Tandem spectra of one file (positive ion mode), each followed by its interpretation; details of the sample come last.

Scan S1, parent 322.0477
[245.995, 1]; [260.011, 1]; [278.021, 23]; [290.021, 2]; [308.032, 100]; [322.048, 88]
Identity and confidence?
Ranked ion formulas (unconfirmed): C14H13NO6P+ (100% of fragment height). RT 372 s.

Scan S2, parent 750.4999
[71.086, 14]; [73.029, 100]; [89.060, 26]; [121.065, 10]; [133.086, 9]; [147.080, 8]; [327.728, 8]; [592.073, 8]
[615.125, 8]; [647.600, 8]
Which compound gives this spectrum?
By mass alone: 89.060 C4H9O2+, 73.029 C3H5O2+, 71.086 C5H11+. Ranked ion formulas (unconfirmed): C38H72NO13+ (55% of fragment height). RT 596 s.

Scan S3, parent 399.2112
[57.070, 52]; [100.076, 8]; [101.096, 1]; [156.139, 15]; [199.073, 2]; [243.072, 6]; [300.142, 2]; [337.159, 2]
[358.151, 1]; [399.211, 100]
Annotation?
By mass alone: 156.139 C9H18NO+, 100.076 C5H10NO+, 57.070 C4H9+. RT 623 s.

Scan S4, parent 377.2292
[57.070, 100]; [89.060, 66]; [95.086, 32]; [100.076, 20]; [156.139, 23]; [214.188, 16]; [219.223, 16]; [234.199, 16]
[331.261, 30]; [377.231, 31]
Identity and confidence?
By mass alone: 156.139 C9H18NO+, 100.076 C5H10NO+, 95.086 C7H11+, 89.060 C4H9O2+, 57.070 C4H9+. RT 623 s.

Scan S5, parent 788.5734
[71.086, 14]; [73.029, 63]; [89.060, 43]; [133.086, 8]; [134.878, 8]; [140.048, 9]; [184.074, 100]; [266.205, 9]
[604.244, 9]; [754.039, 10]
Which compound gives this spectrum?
By mass alone: 133.086 C6H13O3+, 89.060 C4H9O2+, 73.029 C3H5O2+, 71.086 C5H11+. RT 626 s.

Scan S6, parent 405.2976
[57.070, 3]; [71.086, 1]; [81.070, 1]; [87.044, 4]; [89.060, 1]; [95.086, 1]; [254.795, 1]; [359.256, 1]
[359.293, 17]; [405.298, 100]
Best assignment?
Losses from the precursor: CH2O2 to 359.293. By mass alone: 95.086 C7H11+, 89.060 C4H9O2+, 87.044 C4H7O2+, 81.070 C6H9+, 71.086 C5H11+, 57.070 C4H9+. Ranked ion formulas (unconfirmed): C25H41O4+ (69% of fragment height); C23H42NaO4+ (74% of fragment height). RT 627 s.

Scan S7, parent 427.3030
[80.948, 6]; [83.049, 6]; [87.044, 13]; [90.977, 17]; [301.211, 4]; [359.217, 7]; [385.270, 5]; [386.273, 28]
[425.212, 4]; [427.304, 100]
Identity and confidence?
By mass alone: 87.044 C4H7O2+, 83.049 C5H7O+. RT 628 s.

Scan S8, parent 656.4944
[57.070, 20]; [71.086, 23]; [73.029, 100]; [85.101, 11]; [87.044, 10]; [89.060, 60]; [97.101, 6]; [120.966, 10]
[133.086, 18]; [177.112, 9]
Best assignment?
C33H70NO11+; most likely C33H66O11 as [M+NH4]+. No structure assigned. Estimated probability 0.90. RT 629 s.
Fragment ions: m/z 57.070 C4H9+; m/z 71.086 C5H11+; m/z 73.029 C3H5O2+; m/z 85.101 C6H13+; m/z 87.044 C4H7O2+; m/z 89.060 C4H9O2+; m/z 97.101 C7H13+; m/z 133.086 C6H13O3+; m/z 177.112 C8H17O4+
Chance of each structure for C33H66O11 [M+NH4]+: CCCCCCCCCCCCCOCCOCCOCCOCCOCCOCCOCCOCCOCCC(=O)OC, p=5%; CCCCCCCCCCCCCOCCOCCOCCOCCOCCOCCOCCOCCOCCOC(C)=O, p=5%; CCCCCCCCCCOCCOCCOCCOCCOCCOCCOCCOCCOCCC(=O)OC(C)(C)C, p=3%; other, p=87%

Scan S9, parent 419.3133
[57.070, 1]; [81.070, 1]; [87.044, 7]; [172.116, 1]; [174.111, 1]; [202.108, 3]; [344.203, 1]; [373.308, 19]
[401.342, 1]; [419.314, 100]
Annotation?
Losses from the precursor: CH2O2 to 373.308. By mass alone: 87.044 C4H7O2+, 57.070 C4H9+. Ranked ion formulas (unconfirmed): C21H43N2O6+ (55% of fragment height). RT 630 s.

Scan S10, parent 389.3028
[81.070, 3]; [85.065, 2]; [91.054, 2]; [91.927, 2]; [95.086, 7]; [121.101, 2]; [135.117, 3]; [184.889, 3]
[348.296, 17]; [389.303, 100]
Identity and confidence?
By mass alone: 135.117 C10H15+, 121.101 C9H13+, 95.086 C7H11+, 91.054 C7H7+, 85.065 C5H9O+, 81.070 C6H9+. RT 632 s.

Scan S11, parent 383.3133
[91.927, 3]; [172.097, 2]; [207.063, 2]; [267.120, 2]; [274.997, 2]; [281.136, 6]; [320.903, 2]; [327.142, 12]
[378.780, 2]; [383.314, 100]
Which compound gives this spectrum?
By mass alone: 172.097 C8H14NO3+. RT 634 s.

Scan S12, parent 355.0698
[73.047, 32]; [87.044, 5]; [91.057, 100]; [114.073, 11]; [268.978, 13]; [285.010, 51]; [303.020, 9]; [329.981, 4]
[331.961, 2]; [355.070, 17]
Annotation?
Reads as siloxane background ion. Estimated probability 0.95. RT 640 s.

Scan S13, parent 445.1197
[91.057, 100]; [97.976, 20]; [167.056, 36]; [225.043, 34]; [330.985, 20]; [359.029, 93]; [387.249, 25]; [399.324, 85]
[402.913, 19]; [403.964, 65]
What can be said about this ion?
[M+K]+ of C20H26N2O5S; a weak lead is alacepril, CC(=O)SCC(C)C(=O)N1CCCC1C(=O)NC(Cc1ccccc1)C(=O)O or something close to it. RT 640 s.

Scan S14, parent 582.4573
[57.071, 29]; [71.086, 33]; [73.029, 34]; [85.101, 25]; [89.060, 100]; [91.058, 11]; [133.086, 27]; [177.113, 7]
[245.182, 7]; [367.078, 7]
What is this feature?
Best ion formula, uncertain: C30H64NO9+. Estimated probability 0.55. RT 641 s.
Fragment ions: m/z 57.071 C4H9+; m/z 71.086 C5H11+; m/z 73.029 C3H5O2+; m/z 85.101 C6H13+; m/z 89.060 C4H9O2+; m/z 133.086 C6H13O3+; m/z 177.113 C8H17O4+

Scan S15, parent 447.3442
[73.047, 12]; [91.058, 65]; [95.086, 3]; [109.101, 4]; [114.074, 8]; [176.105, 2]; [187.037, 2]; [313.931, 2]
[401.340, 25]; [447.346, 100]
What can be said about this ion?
Losses from the precursor: CH2O2 to 401.340. By mass alone: 109.101 C8H13+. RT 642 s.

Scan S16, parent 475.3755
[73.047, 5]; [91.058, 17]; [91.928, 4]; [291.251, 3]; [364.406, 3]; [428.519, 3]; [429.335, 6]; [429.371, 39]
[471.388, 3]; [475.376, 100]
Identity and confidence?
Losses from the precursor: CH2O2 to 429.371, C2H6O to 429.335. RT 649 s.

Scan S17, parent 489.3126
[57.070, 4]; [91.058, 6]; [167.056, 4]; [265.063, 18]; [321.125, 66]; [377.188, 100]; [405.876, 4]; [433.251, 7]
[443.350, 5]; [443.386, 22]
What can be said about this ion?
C29H46O4P+; most likely C29H45O4P as [M+H]+. No structure assigned. Estimated probability 0.86. RT 649 s.
Fragment ions: m/z 265.063 C13H14O4P+; m/z 321.125 C17H22O4P+; m/z 377.188 C21H30O4P+; m/z 433.251 C25H38O4P+ (loss of C4H8)
Chance of each structure for C29H45O4P [M+H]+: bis(2,4-ditert-butylphenyl) methyl phosphate, COP(=O)(Oc1ccc(C(C)(C)C)cc1C(C)(C)C)Oc1ccc(C(C)(C)C)cc1C(C)(C)C, p=37%; other, p=63%

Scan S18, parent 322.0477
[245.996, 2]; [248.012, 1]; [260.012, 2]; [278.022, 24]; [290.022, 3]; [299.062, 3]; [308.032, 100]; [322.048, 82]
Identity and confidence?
Ranked ion formulas (unconfirmed): C15H13ClNO5+ (92% of fragment height). RT 650 s.

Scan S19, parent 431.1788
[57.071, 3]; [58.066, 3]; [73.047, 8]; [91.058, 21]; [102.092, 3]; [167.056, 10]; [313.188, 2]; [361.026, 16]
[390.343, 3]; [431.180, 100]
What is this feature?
By mass alone: 102.092 C5H12NO+, 58.066 C3H8N+, 57.071 C4H9+. RT 651 s.

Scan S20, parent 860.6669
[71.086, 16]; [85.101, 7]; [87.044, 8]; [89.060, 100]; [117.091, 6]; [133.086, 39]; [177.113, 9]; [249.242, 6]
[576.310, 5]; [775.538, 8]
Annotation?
C44H94NO14+; most likely C44H90O14 as [M+NH4]+. No structure assigned. Estimated probability 0.74. RT 655 s.
Fragment ions: m/z 71.086 C5H11+; m/z 85.101 C6H13+; m/z 87.044 C4H7O2+; m/z 89.060 C4H9O2+; m/z 117.091 C6H13O2+; m/z 133.086 C6H13O3+; m/z 177.113 C8H17O4+
Chance of each structure for C44H90O14 [M+NH4]+: CCCCCCCCCCCCCCCCCCOCCOCCOCCOCCOCCOCCOCCOCCOCCOCCOCCOCCOCCO, p=45%; other, p=55%

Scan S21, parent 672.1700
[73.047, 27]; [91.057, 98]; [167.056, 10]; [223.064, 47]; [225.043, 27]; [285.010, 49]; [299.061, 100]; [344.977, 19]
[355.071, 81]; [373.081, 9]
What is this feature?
Reads as siloxane background ion. Estimated probability 0.95. RT 671 s.

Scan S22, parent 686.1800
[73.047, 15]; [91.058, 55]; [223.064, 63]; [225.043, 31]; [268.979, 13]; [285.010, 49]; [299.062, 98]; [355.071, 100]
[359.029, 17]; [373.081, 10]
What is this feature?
Reads as siloxane background ion. Estimated probability 0.95. RT 677 s.

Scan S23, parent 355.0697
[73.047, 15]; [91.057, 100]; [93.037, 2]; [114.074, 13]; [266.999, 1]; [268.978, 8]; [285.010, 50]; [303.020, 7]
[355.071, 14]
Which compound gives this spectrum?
Reads as siloxane background ion. Estimated probability 0.95. RT 678 s.

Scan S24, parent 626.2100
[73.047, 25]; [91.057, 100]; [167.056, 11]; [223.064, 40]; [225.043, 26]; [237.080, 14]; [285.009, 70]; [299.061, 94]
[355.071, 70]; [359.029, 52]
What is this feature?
Reads as siloxane background ion. Estimated probability 0.95. RT 678 s.

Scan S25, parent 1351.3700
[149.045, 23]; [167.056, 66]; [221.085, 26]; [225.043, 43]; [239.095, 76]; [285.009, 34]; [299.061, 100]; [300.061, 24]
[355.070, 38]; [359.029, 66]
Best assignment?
Reads as siloxane background ion. Estimated probability 0.95. RT 686 s.

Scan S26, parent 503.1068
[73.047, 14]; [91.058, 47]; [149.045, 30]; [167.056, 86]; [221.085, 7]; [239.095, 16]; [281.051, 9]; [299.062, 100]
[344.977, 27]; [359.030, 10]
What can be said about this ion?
Reads as siloxane background ion. Estimated probability 0.95. RT 696 s.

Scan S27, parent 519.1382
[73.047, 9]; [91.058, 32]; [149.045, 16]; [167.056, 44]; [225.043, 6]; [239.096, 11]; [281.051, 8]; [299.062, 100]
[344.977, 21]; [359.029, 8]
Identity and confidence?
Reads as siloxane background ion. Estimated probability 0.95. RT 697 s.

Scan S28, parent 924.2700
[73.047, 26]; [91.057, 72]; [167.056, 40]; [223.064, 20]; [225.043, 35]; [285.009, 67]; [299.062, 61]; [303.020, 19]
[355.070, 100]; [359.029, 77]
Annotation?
Reads as siloxane background ion. Estimated probability 0.95. RT 720 s.

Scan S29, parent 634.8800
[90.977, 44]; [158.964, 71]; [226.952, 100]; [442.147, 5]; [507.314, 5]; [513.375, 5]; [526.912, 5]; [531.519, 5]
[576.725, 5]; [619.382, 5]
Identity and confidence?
Reads as inorganic or metal-containing ion. Estimated probability 0.80. RT 722 s.

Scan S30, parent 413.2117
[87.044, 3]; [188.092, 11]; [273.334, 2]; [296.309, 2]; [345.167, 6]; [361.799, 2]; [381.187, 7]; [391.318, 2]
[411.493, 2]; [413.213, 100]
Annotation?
Losses from the precursor: CH4O to 381.187. By mass alone: 87.044 C4H7O2+. RT 726 s.

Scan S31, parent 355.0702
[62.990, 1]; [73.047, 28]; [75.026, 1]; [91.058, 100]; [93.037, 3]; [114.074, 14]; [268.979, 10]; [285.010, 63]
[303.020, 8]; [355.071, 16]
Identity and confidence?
Reads as siloxane background ion. Estimated probability 0.95. RT 729 s.

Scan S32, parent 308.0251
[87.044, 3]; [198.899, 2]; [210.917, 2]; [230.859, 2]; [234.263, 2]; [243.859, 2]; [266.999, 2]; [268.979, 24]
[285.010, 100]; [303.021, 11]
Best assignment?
Reads as siloxane background ion. Estimated probability 0.95. RT 733 s.

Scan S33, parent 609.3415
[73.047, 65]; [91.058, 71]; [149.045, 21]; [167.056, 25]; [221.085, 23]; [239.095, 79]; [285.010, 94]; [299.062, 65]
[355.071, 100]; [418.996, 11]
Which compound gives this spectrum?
Reads as siloxane background ion. Estimated probability 0.95. RT 734 s.

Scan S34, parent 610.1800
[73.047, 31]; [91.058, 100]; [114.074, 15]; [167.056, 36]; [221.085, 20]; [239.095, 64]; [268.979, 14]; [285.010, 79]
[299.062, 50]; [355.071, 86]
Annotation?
Reads as siloxane background ion. Estimated probability 0.95. RT 741 s.

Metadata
Mass spectrometer: Q-Exactive
Run type: blank
Data set: Methylobacter Natural Product Discovery
Repository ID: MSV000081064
